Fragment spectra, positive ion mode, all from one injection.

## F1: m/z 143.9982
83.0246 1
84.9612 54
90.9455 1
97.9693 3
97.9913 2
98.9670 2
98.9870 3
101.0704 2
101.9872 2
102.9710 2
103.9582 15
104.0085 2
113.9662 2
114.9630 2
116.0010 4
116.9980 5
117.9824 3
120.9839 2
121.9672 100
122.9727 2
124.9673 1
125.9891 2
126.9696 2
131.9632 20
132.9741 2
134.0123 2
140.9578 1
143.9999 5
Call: Likely inorganic or metal-containing ion. It comes off at 811 s.

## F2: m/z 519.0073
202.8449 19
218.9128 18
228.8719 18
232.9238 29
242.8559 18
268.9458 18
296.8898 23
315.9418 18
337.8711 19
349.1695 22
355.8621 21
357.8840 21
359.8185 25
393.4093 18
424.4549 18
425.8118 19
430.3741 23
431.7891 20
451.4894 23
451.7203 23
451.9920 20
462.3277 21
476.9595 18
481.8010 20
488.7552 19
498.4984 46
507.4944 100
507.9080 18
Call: Likely inorganic or metal-containing ion. It comes off at 813 s.

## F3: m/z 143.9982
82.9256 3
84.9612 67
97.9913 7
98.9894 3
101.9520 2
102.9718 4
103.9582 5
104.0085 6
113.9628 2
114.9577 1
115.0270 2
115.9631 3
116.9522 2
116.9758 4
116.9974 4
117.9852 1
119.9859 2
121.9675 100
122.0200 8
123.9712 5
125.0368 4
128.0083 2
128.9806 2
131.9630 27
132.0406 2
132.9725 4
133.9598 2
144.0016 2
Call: Likely inorganic or metal-containing ion. It comes off at 813 s.

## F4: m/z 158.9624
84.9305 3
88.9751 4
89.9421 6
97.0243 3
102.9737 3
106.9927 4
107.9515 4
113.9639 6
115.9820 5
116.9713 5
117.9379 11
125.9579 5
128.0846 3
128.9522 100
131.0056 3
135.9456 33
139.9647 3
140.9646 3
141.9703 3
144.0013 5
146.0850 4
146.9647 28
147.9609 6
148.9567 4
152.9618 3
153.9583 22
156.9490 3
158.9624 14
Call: Likely inorganic or metal-containing ion. It comes off at 813 s.

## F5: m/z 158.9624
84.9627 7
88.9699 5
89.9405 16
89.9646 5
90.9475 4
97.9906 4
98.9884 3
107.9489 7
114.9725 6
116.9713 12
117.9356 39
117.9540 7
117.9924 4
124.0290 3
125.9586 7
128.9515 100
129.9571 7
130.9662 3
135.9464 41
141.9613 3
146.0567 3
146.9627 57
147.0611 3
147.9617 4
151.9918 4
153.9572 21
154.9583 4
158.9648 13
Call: Likely inorganic or metal-containing ion. It comes off at 814 s.

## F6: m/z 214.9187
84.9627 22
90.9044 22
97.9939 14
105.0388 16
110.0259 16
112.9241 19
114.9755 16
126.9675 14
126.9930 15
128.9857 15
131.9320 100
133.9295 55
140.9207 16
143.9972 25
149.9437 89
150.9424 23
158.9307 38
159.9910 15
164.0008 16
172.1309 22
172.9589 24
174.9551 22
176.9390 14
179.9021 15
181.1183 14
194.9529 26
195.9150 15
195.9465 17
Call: Likely inorganic or metal-containing ion. It comes off at 815 s.

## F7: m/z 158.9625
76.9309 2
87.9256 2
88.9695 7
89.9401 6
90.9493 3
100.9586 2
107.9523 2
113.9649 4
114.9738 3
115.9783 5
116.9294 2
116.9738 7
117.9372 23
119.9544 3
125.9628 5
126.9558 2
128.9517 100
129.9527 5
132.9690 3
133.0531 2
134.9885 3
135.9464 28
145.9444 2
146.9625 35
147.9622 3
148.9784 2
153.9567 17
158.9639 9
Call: Likely inorganic or metal-containing ion. It comes off at 815 s.

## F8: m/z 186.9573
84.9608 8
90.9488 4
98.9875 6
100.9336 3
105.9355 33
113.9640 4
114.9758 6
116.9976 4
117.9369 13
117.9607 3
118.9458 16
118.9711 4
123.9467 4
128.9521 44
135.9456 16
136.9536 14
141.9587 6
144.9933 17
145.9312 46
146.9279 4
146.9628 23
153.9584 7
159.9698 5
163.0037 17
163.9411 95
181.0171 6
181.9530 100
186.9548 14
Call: Likely inorganic or metal-containing ion. It comes off at 816 s.

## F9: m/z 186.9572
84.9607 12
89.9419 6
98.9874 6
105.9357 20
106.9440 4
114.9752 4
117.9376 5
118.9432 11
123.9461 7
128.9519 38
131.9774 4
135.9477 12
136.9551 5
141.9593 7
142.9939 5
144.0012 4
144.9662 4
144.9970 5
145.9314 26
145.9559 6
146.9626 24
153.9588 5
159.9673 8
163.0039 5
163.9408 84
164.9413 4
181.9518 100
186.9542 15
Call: Likely inorganic or metal-containing ion. It comes off at 817 s.

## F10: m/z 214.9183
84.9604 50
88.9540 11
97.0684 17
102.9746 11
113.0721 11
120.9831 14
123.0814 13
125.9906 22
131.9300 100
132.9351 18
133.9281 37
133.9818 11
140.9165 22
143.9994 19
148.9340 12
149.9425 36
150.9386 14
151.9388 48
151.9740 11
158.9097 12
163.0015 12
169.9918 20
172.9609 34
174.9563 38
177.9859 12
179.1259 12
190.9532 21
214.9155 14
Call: Likely inorganic or metal-containing ion. It comes off at 818 s.

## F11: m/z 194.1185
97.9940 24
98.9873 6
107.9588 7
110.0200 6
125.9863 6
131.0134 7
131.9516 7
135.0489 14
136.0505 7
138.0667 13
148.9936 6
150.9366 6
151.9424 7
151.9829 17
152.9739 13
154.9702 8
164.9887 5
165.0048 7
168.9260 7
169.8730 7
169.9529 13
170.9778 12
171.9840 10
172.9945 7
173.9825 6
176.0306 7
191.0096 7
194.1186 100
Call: Tentative composition C11H16NO2+. This scan alone may not settle the call. It comes off at 818 s.

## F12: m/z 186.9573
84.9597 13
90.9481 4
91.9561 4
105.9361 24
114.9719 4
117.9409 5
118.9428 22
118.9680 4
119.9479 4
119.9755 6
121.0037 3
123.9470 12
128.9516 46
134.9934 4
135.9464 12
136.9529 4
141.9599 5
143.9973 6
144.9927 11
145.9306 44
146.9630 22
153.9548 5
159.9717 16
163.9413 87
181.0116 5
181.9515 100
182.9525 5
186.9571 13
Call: Likely inorganic or metal-containing ion. It comes off at 819 s.

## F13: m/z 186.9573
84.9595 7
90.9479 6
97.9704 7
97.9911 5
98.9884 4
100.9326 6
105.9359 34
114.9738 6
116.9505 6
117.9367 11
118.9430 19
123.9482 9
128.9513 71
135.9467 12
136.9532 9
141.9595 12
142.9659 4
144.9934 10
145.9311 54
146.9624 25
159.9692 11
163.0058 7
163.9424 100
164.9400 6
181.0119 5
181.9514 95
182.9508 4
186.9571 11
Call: Likely inorganic or metal-containing ion. It comes off at 820 s.

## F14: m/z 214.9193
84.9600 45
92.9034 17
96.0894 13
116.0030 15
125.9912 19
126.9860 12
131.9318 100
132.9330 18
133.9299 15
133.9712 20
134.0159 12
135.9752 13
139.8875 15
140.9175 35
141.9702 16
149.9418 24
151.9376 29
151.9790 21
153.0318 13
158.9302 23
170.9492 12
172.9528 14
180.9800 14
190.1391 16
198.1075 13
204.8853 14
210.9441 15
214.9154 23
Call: Likely inorganic or metal-containing ion. It comes off at 820 s.

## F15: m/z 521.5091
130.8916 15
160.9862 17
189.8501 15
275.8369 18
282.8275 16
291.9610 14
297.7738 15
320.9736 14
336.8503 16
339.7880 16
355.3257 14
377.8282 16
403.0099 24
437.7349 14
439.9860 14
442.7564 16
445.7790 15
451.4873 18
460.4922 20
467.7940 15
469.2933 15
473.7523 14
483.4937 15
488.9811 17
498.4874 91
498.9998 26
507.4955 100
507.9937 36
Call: Likely inorganic or metal-containing ion. It comes off at 822 s.

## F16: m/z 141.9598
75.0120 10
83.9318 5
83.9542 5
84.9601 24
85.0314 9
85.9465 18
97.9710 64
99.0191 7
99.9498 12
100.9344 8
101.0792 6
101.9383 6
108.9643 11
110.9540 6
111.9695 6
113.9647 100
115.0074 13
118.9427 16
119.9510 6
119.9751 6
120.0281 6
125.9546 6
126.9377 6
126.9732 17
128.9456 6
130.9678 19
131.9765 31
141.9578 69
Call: Likely inorganic or metal-containing ion. It comes off at 825 s.

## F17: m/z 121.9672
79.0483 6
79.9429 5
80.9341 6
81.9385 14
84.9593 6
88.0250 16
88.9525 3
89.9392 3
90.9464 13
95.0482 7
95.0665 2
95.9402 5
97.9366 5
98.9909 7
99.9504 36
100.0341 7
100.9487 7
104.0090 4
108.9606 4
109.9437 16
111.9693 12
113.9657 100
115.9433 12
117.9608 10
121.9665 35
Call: Likely inorganic or metal-containing ion. It comes off at 828 s.

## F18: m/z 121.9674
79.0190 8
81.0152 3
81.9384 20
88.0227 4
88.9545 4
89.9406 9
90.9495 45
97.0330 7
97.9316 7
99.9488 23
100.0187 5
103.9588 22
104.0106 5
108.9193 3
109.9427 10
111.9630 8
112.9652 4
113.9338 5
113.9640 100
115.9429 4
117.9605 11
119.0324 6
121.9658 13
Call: Likely inorganic or metal-containing ion. It comes off at 829 s.

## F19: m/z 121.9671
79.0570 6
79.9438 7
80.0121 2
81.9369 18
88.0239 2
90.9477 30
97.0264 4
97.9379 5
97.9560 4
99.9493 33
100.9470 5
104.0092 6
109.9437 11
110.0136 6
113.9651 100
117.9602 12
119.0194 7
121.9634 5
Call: Likely inorganic or metal-containing ion. It comes off at 830 s.

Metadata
Organism or sample type: Mus musculus
Instrument: maXis 4G
Material: peripheral blood plasma
Setting: specific-pathogen-free
Extract: methanol
Dose: 10x dilution
Dataset: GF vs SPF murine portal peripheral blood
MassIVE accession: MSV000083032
